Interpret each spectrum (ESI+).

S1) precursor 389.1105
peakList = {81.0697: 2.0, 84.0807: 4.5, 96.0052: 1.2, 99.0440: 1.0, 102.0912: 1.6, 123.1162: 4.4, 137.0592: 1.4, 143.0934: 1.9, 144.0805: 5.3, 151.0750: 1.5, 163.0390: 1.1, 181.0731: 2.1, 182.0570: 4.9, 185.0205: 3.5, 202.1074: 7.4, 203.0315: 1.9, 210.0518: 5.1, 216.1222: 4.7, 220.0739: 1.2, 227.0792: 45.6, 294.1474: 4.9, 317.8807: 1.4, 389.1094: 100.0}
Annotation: [M+Na]+ of C20H18N2O5; best candidate, uncertain: N-Caffeoyltryptophan, O=C(C=Cc1ccc(O)c(O)c1)NC(Cc1c[nH]c2ccccc12)C(=O)O. Another ion of the same compound would help confirm this. RT 175 s.
Fragment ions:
- m/z 81.0697 C6H9+
- m/z 84.0807 C5H10N+
- m/z 144.0805 C10H10N+
- m/z 181.0731 C10H10N2Na+
- m/z 182.0570 C10H9NNaO+
- m/z 185.0205 C9H6NaO3+
- m/z 203.0315 C9H8NaO4+
- m/z 210.0518 C11H9NNaO2+
- m/z 227.0792 C11H12N2NaO2+
- m/z 389.1094 C20H18N2NaO5+ precursor

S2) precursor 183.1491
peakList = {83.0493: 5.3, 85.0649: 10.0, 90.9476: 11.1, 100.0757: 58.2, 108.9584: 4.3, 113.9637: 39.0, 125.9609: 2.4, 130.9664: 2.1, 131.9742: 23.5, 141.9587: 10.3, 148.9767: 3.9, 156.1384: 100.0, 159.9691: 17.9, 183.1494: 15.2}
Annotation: Ion C10H19N2O+, likely [M+H]+ of C10H18N2O; structure open. This scan alone may not settle the call. RT 164 s.
Fragment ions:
- m/z 83.0493 C5H7O+
- m/z 85.0649 C5H9O+ loss of C5H10N2
- m/z 100.0757 C5H10NO+ loss of C5H9N
- m/z 156.1384 C9H18NO+ loss of HCN
- m/z 183.1494 C10H19N2O+ precursor

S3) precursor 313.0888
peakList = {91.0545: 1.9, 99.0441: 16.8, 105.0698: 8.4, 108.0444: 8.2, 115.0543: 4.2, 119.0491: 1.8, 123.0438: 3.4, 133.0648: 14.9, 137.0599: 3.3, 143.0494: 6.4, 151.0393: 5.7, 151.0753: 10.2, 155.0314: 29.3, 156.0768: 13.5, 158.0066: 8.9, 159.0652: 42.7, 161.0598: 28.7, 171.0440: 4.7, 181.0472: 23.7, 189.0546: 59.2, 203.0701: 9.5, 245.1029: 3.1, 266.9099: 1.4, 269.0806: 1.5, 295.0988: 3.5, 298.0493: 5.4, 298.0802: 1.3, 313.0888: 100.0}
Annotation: Ion C12H18NaO8+, likely [M+Na]+ of C12H18O8; structure open. This scan alone may not settle the call. RT 169 s.
Fragment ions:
- m/z 99.0441 C5H7O2+
- m/z 105.0698 C8H9+
- m/z 115.0543 C9H7+
- m/z 123.0438 C7H7O2+
- m/z 133.0648 C9H9O+
- m/z 137.0599 C8H9O2+
- m/z 143.0494 C10H7O+
- m/z 151.0393 C8H7O3+
- m/z 151.0753 C9H11O2+
- m/z 155.0314 C5H8NaO4+
- m/z 159.0652 C7H11O4+
- m/z 161.0598 C10H9O2+
- m/z 171.0440 C11H7O2+
- m/z 181.0472 C7H10NaO4+
- m/z 189.0546 C11H9O3+
- m/z 245.1029 C11H17O6+ loss of CHNaO2
- m/z 313.0888 C12H18NaO8+ precursor
Chance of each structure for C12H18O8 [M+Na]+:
- 2-(3-acetyloxypropanoyloxy)ethyl 3-acetyloxypropanoate, CC(=O)OCCC(=O)OCCOC(=O)CCOC(C)=O, p=0.10
- COC(=O)CCC(=O)OCCOC(=O)CCC(=O)OC, p=0.08
- not listed, p=0.82

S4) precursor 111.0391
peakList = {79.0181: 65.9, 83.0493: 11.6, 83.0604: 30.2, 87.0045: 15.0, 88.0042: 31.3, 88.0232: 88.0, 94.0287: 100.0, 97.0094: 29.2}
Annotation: No confident formula. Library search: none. RT 152 s.

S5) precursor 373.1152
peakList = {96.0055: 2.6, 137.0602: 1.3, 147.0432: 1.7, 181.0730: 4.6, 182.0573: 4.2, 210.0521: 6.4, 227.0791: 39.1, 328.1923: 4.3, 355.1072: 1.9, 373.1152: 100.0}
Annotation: [M+Na]+ of C20H18N2O4; a weak lead is O=C(C=Cc1ccc(O)cc1)NC(Cc1c[nH]c2ccccc12)C(=O)O or something close to it. RT 189 s.
Fragment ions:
- m/z 96.0055 C2H3NNaO2+
- m/z 147.0432 C9H7O2+
- m/z 181.0730 C10H10N2Na+
- m/z 182.0573 C10H9NNaO+
- m/z 210.0521 C11H9NNaO2+
- m/z 227.0791 C11H12N2NaO2+
- m/z 373.1152 C20H18N2NaO4+ precursor
Chance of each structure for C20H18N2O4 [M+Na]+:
- O=C(C=Cc1ccc(O)cc1)NC(Cc1c[nH]c2ccccc12)C(=O)O, p=0.18
- O=C(C=Cc1ccccc1O)NC(Cc1c[nH]c2ccccc12)C(=O)O, p=0.09
- O=C(C=Cc1cccc(O)c1)NC(Cc1c[nH]c2ccccc12)C(=O)O (in silico), p=0.03
- not listed, p=0.70

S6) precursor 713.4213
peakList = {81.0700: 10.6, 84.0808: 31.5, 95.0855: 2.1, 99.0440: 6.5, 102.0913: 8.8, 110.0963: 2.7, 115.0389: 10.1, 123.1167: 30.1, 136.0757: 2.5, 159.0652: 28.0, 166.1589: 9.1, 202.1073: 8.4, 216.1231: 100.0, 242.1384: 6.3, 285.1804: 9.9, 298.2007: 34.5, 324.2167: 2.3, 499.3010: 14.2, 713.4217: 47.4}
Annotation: Best ion formula, uncertain: C36H61N2O12+. RT 147 s.
Fragment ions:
- m/z 81.0700 C6H9+
- m/z 84.0808 C5H10N+
- m/z 99.0440 C5H7O2+
- m/z 102.0913 C5H12NO+
- m/z 115.0389 C5H7O3+
- m/z 123.1167 C9H15+
- m/z 159.0652 C7H11O4+
- m/z 166.1589 C11H20N+
- m/z 202.1073 C9H16NO4+
- m/z 216.1231 C10H18NO4+
- m/z 242.1384 C12H20NO4+
- m/z 285.1804 C14H25N2O4+
- m/z 298.2007 C16H28NO4+
- m/z 499.3010 C25H43N2O8+
- m/z 713.4217 C36H61N2O12+ precursor

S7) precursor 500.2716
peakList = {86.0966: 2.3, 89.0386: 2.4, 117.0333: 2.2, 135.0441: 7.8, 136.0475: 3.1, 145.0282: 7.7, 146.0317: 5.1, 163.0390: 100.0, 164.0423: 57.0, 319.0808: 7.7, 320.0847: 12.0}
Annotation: Ion C22H38N5O8+, likely [M+H]+ of C22H37N5O8; structure open. This scan alone may not settle the call. RT 154 s.
Fragment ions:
- m/z 135.0441 C8H7O2+
- m/z 145.0282 C9H5O2+
- m/z 163.0390 C9H7O3+
- m/z 320.0847 C9H14N5O8+

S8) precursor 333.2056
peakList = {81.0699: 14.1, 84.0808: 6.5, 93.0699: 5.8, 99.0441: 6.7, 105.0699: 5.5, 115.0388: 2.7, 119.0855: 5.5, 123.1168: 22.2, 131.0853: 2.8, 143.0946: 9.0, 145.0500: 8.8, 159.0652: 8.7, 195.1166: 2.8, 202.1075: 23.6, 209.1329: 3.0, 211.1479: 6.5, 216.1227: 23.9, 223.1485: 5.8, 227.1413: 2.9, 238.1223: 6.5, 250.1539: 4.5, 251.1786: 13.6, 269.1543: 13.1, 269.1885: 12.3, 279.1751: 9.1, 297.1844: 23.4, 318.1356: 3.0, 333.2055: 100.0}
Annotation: Precursor loses 2 H2O to 297.1844, 3 H2O to 279.1751. Small ions: 131.0853 C10H11+, 123.1168 C9H15+, 119.0855 C9H11+, 115.0388 C5H7O3+, 105.0699 C8H9+, 99.0441 C5H7O2+, 93.0699 C7H9+, 84.0808 C5H10N+, 81.0699 C6H9+. No confident formula. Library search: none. RT 180 s.

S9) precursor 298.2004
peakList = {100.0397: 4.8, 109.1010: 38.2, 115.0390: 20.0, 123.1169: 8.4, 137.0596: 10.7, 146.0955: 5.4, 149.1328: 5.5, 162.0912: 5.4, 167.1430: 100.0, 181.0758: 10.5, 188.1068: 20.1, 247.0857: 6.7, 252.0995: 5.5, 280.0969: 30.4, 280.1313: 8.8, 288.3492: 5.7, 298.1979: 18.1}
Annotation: Best ion formula, uncertain: C16H28NO4+. RT 190 s.
Fragment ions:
- m/z 100.0397 C4H6NO2+
- m/z 109.1010 C8H13+
- m/z 115.0390 C5H7O3+
- m/z 123.1169 C9H15+
- m/z 137.0596 C8H9O2+
- m/z 146.0955 C10H12N+
- m/z 149.1328 C11H17+
- m/z 162.0912 C10H12NO+
- m/z 167.1430 C11H19O+
- m/z 298.1979 C16H28NO4+ precursor

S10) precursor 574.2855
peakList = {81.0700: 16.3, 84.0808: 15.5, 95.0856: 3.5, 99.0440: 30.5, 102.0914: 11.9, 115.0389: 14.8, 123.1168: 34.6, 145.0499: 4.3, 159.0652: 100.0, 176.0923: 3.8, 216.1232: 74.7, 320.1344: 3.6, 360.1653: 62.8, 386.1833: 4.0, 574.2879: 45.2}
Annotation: Best ion formula, uncertain: C27H44NO12+. RT 174 s.
Fragment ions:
- m/z 81.0700 C6H9+
- m/z 84.0808 C5H10N+
- m/z 99.0440 C5H7O2+
- m/z 102.0914 C5H12NO+
- m/z 115.0389 C5H7O3+
- m/z 123.1168 C9H15+
- m/z 145.0499 C6H9O4+
- m/z 159.0652 C7H11O4+
- m/z 216.1232 C10H18NO4+
- m/z 360.1653 C16H26NO8+
- m/z 574.2879 C27H44NO12+ precursor

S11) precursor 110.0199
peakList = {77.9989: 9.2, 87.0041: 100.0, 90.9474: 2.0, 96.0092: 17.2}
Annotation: Likely magnesium adduct ion: MgC2H4N3O+. RT 193 s.

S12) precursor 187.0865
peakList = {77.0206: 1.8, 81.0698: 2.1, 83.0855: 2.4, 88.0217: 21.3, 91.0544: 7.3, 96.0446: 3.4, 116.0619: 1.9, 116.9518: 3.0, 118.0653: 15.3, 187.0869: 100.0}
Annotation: Best ion formula, uncertain: C11H11N2O+. RT 166 s.

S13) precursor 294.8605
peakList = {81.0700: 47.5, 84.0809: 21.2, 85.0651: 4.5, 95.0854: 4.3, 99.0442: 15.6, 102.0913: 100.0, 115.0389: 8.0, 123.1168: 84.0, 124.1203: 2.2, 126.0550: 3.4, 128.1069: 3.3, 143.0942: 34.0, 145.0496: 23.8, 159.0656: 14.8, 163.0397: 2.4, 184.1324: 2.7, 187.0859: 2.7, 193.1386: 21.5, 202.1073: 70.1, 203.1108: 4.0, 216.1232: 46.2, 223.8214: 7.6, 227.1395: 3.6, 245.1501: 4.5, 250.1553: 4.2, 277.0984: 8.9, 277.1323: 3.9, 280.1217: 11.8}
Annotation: Small ions: 84.0809 C5H10N+, 81.0700 C6H9+. No confident formula. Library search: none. RT 157 s.

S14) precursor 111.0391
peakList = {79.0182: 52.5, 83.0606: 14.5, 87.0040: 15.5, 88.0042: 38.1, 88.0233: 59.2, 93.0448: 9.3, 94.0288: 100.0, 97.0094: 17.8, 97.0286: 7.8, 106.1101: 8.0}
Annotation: No confident formula. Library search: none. RT 176 s.

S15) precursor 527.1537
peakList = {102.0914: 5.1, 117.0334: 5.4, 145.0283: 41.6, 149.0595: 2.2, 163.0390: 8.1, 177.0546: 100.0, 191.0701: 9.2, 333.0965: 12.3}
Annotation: [M+H-H2O]+ of C27H28O12; a weak lead is COc1ccc(C=CC(=O)OC2CC(O)(C(=O)O)CC(O)C2OC(=O)C=Cc2ccc(O)c(OC)c2)cc1O or something close to it. RT 186 s.
Fragment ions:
- m/z 117.0334 C8H5O+
- m/z 145.0283 C9H5O2+
- m/z 163.0390 C9H7O3+
- m/z 177.0546 C10H9O3+
- m/z 191.0701 C11H11O3+
- m/z 333.0965 C17H17O7+
Chance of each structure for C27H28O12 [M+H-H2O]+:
- COc1ccc(C=CC(=O)OC2CC(O)(C(=O)O)CC(O)C2OC(=O)C=Cc2ccc(O)c(OC)c2)cc1O, p=0.13
- 4,5-Diferuloylquinic acid, COc1cc(C=CC(=O)OC2CC(O)(C(=O)O)CC(O)C2OC(=O)C=Cc2ccc(O)c(OC)c2)ccc1O, p=0.08
- not listed, p=0.79

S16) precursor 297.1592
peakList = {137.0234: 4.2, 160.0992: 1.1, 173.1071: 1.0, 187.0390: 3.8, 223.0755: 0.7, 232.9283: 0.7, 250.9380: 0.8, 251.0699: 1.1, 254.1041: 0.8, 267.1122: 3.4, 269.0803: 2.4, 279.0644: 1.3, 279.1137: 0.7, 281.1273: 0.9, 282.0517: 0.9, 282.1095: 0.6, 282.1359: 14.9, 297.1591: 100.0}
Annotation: Ranked ion formulas (unconfirmed): C18H21N2O2+, score 0.82. Top candidate: [M+H]+ of C18H20N2O2. If C18H21N2O2+: fragments: 281.1273 C17H17N2O2+, 267.1122 C16H15N2O2+, 223.0755 C15H11O2+, 173.1071 C11H13N2+. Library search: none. RT 150 s.

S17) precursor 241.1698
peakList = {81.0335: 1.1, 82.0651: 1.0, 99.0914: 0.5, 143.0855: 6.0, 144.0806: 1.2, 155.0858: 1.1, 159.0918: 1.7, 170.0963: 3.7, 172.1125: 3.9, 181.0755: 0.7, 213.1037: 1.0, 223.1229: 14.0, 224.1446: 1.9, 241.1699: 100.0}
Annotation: Best ion formula, uncertain: C16H21N2+. RT 158 s.

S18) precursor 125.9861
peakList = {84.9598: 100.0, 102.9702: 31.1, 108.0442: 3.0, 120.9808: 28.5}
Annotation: Likely calcium adduct ion: CaC3H4NO2+. RT 173 s.

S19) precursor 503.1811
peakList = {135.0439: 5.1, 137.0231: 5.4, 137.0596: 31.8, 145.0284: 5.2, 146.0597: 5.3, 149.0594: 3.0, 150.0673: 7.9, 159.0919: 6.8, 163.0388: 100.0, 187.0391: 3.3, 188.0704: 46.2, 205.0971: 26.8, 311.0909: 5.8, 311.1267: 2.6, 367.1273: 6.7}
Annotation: Small ions: 159.0919 C10H11N2+. Ranked ion formulas (unconfirmed): C28H27N2O7+, score 0.22. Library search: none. RT 190 s.

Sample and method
Sample origin: Homo sapiens
Acquired on: Q Exactive
Clinical group: no disease reported
Material: tooth powder
Extract: methanol-water (1:1)
Method: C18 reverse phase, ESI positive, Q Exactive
Project: phase2 1000 teeth
